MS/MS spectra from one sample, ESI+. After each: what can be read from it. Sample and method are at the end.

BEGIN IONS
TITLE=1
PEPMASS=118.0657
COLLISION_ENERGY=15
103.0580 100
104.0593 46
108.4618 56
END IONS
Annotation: Best ion formula, uncertain: C8H8N+. Possibly formed in the source. Some main peaks are unassigned, so the spectrum may be mixed. Elutes at 2.1 min.

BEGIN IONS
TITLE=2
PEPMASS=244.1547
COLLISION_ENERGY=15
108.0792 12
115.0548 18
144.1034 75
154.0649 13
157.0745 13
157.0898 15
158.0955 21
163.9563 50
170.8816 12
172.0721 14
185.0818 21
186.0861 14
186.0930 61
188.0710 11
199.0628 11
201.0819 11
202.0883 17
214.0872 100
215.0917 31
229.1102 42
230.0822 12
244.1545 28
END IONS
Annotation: Best ion formula, uncertain: C12H22NO4+. A better scan would help confirm this. Some main peaks are unassigned, so the spectrum may be mixed. Elutes at 2.1 min.

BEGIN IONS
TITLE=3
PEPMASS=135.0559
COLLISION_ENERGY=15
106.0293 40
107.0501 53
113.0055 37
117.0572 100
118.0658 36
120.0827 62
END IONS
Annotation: Composition C7H7N2O+; not identified further. A better scan would help confirm this. Some main peaks are unassigned, so the spectrum may be mixed. Elutes at 2.2 min.

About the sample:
MS platform: Waters SYNAPT G2-S
